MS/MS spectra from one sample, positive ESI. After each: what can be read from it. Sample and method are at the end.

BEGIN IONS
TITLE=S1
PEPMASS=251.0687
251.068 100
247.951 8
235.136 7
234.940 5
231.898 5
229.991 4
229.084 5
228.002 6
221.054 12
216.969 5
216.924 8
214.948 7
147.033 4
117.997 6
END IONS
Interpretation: Ion formula C14H12NaO3+; adduct and structure open. This ion alone may not settle the call. tR 302 s.

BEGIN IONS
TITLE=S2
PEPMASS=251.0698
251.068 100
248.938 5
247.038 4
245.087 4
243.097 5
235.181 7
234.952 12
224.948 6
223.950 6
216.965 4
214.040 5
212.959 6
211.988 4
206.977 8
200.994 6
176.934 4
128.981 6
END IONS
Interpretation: Tentative composition C14H12NaO3+. This ion alone may not settle the call. tR 301 s.

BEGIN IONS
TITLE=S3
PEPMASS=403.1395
403.141 100 precursor
396.200 4
388.118 10
387.108 25 C20H19O8+ (loss of CH4)
374.100 5
373.092 33 C19H17O8+ (loss of C2H6)
369.094 7 C20H17O7+ (loss of CH6O)
364.973 4
355.083 7 C19H15O7+ (loss of C2H8O)
345.089 7
343.095 8
341.068 4 C18H13O7+ (loss of C3H10O)
331.082 4 C17H15O7+ (loss of C4H8O)
330.072 5
329.080 5
327.095 4
326.133 4
315.077 4
311.047 7
282.052 5
271.115 5
241.067 14
229.093 4
226.047 5
220.972 4
211.024 4 C9H7O6+
136.012 4
130.173 4
END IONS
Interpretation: [M+H]+ of C21H22O8; probably Nobiletin, COc1ccc(-c2cc(=O)c3c(OC)c(OC)c(OC)c(OC)c3o2)cc1OC or a near isomer. tR 306 s.
Candidates for C21H22O8 [M+H]+, with the chance of each: Nobiletin, COc1ccc(-c2cc(=O)c3c(OC)c(OC)c(OC)c(OC)c3o2)cc1OC, p=27%; COc1ccc(OC)c(-c2cc(=O)c3c(OC)c(OC)c(OC)c(OC)c3o2)c1, p=5%; 2-(2,6-dimethoxyphenyl)-5,6,7,8-tetramethoxychromen-4-one, COc1cccc(OC)c1-c1cc(=O)c2c(OC)c(OC)c(OC)c(OC)c2o1, p=5%; 2,5,6,7,8-pentamethoxy-3-(2-methoxyphenyl)chromen-4-one, COc1ccccc1-c1c(OC)oc2c(OC)c(OC)c(OC)c(OC)c2c1=O, p=4%; Hexamethylquercetagetin, COc1ccc(-c2oc3cc(OC)c(OC)c(OC)c3c(=O)c2OC)cc1OC, p=4%; not listed, p=55%

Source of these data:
Species: Citrus sinensis
Mass spectrometer: maXis 4G
Study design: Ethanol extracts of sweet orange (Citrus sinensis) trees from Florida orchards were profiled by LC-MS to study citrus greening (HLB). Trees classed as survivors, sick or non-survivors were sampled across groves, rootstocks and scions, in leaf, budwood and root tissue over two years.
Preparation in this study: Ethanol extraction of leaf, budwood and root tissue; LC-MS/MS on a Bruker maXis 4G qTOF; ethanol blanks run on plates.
Extract: ethanol
Disease rating: 3
Material: Budwood
Strain: Parson Brown scion
Setting: orchard grove
Health: Non-Survivor
Genotype: rootstock Sour Orange
Dataset: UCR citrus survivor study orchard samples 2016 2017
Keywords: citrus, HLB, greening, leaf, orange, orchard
